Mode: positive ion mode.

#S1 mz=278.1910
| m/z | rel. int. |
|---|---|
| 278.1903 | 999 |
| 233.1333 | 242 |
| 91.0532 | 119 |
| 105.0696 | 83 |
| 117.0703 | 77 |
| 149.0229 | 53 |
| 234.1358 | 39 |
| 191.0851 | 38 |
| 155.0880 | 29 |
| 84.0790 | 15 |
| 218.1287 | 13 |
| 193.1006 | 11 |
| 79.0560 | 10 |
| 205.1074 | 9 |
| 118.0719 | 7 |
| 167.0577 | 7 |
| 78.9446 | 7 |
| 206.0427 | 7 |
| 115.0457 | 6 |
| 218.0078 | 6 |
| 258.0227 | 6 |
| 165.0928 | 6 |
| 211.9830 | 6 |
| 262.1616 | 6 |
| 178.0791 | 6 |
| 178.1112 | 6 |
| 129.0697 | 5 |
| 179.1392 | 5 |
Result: Best ion formula, uncertain: C20H24N+. A better scan would help confirm this. Observed at 21 s.
Assigned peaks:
- 278.1903 = precursor
- 233.1333 = C18H17+ (loss of C2H7N)
- 193.1006 = C15H13+ (loss of C5H11N)
- 191.0851 = C15H11+ (loss of C5H13N)
- 117.0703 = C9H9+
- 105.0696 = C8H9+
- 91.0532 = C7H7+
- 84.0790 = C5H10N+
- 79.0560 = C6H7+

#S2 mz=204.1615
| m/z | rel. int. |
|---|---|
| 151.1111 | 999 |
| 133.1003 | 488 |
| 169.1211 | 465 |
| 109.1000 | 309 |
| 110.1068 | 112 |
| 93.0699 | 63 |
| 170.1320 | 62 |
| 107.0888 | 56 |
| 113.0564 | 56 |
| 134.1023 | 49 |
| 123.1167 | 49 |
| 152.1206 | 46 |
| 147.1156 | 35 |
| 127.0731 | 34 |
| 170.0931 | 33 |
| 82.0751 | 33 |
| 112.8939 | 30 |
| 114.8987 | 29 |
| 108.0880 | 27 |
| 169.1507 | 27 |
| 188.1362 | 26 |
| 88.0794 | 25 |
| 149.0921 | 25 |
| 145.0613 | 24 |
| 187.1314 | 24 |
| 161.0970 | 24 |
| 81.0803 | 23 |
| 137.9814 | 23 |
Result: Formula candidates: C10H22NO3+ 0.61. If C10H22NO3+: main product ions: 169.1211 C10H17O2+, 151.1111 C10H15O+, 133.1003 C10H13+, 123.1167 C9H15+, 109.1000 C8H13+, 93.0699 C7H9+. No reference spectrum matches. Observed at 22 s.

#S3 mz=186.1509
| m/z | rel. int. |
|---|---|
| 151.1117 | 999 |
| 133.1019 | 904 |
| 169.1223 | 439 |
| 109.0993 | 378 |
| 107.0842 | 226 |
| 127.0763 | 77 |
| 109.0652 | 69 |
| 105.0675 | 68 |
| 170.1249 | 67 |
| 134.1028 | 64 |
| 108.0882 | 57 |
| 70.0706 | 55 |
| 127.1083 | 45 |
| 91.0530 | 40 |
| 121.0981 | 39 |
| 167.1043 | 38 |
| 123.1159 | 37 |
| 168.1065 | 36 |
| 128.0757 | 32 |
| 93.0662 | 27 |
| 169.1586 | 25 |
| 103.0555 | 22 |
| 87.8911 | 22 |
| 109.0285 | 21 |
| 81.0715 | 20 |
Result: Ion formula C10H20NO2+; adduct and structure open. A better scan would help confirm this. Observed at 23 s.
Assigned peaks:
- 169.1223 = C10H17O2+ (loss of NH3)
- 151.1117 = C10H15O+ (loss of H2O + NH3)
- 133.1019 = C10H13+ (loss of 2 H2O + NH3)
- 127.0763 = C7H11O2+ (loss of C3H9N)
- 109.0993 = C8H13+ (loss of C2H7NO2)
- 109.0652 = C7H9O+ (loss of C3H11NO)
- 107.0842 = C8H11+ (loss of C2H9NO2)
- 91.0530 = C7H7+ (loss of C3H13NO2)

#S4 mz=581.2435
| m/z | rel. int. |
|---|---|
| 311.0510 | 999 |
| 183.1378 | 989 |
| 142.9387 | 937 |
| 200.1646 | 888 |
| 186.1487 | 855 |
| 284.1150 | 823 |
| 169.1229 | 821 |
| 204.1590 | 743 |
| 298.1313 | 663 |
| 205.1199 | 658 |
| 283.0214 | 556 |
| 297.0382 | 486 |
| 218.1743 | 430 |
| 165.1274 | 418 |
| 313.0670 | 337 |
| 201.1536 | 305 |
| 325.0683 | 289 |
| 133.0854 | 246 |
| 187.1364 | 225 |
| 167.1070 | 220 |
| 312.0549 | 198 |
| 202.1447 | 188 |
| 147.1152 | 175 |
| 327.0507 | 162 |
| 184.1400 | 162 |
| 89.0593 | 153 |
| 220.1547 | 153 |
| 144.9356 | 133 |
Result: Best ion formula, uncertain: C26H45O10S2+. Another ion of the same compound would help confirm this. Observed at 25 s.

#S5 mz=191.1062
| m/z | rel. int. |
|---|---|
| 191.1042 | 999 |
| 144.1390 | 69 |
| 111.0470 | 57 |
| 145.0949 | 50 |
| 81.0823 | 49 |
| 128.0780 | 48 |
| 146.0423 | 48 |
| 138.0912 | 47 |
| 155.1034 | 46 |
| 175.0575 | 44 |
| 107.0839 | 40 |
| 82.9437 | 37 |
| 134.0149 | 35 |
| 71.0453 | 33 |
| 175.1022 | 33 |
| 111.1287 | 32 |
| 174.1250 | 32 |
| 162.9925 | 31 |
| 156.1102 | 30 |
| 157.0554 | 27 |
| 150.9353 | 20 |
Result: Best ion formula, uncertain: C10H16NaO2+. Another ion of the same compound would help confirm this. Observed at 26 s.

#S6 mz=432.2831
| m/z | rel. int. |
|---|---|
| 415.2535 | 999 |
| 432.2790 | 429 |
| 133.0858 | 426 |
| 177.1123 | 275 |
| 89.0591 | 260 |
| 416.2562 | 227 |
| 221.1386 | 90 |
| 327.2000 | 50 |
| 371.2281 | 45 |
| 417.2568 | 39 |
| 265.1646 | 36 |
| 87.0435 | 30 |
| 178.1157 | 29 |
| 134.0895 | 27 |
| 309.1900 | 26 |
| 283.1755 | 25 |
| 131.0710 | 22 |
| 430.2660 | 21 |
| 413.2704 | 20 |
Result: [M+NH4]+ of C18H38O10, probably Nonaethylene glycol, OCCOCCOCCOCCOCCOCCOCCOCCOCCO. Observed at 27 s.
Assigned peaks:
- 432.2790 = precursor
- 415.2535 = C18H39O10+ (loss of NH3)
- 371.2281 = C16H35O9+ (*OCCOCCOCCOCCOCCOCCOCCOCCO)
- 327.2000 = C14H31O8+ (*OCCOCCOCCOCCOCCOCCOCCO)
- 221.1386 = C10H21O5+ (*CCOCCOCCOCCOCCO)
- 177.1123 = C8H17O4+ (*CCOCCOCCOCCO)
- 133.0858 = C6H13O3+ (*CCOCCOCCO)
- 89.0591 = C4H9O2+ (*CCOCCO)
Possible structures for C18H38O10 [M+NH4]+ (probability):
- 0.87 Nonaethylene glycol, OCCOCCOCCOCCOCCOCCOCCOCCOCCO
- 0.13 something else

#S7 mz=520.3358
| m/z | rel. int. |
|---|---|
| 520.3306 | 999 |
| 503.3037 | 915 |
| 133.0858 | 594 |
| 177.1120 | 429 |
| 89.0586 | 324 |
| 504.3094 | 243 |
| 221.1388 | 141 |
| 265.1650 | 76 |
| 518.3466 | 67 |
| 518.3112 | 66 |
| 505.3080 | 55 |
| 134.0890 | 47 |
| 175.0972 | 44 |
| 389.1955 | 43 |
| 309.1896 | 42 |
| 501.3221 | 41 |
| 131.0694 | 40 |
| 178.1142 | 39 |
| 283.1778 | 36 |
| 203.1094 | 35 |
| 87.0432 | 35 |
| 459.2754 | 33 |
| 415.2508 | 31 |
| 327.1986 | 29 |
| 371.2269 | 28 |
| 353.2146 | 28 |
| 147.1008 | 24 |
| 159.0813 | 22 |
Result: [M+NH4]+ of C22H46O12, probably undecaethylene glycol, OCCOCCOCCOCCOCCOCCOCCOCCOCCOCCOCCO. Likely class: Organooxygen compounds. Observed at 28 s.
Assigned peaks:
- 520.3306 = precursor
- 503.3037 = C22H47O12+ (loss of NH3)
- 265.1650 = C12H25O6+ (*CCOCCOCCOCCOCCOCCO)
- 221.1388 = C10H21O5+ (*CCOCCOCCOCCOCCO)
- 177.1120 = C8H17O4+ (*CCOCCOCCOCCO)
- 175.0972 = C8H15O4+
- 133.0858 = C6H13O3+ (*CCOCCOCCO)
- 131.0694 = C6H11O3+
- 89.0586 = C4H9O2+ (*CCOCCO)
Possible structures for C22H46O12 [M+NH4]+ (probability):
- 0.82 undecaethylene glycol, OCCOCCOCCOCCOCCOCCOCCOCCOCCOCCOCCO
- 0.18 something else

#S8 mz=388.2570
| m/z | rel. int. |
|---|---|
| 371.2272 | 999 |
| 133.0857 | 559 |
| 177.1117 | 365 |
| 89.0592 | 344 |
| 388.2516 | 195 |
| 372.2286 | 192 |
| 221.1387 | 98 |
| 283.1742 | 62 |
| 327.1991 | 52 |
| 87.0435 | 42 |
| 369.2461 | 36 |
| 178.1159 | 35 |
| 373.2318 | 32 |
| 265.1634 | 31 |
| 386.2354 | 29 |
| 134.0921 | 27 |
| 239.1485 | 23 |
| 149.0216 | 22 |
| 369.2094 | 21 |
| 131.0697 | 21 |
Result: [M+NH4]+ of C16H34O9, probably Octaethylene glycol, OCCOCCOCCOCCOCCOCCOCCOCCO. Observed at 29 s.
Assigned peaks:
- 388.2516 = precursor
- 371.2272 = C16H35O9+ (loss of NH3)
- 327.1991 = C14H31O8+ (*OCCOCCOCCOCCOCCOCCOCCO)
- 283.1742 = C12H27O7+ (*OCCOCCOCCOCCOCCOCCO)
- 177.1117 = C8H17O4+ (*CCOCCOCCOCCO)
- 133.0857 = C6H13O3+ (*CCOCCOCCO)
- 89.0592 = C4H9O2+ (*CCOCCO)
- 87.0435 = C4H7O2+
Possible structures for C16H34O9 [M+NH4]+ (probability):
- 0.89 Octaethylene glycol, OCCOCCOCCOCCOCCOCCOCCOCCO
- 0.11 something else

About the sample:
Organism: Euphorbia abdelkuri
MS platform: Maxis II q-TOF
Preparation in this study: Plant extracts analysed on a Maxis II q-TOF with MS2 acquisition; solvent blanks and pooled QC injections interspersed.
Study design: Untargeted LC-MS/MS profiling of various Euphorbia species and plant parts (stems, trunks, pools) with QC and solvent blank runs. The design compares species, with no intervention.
Study: Various plant parts
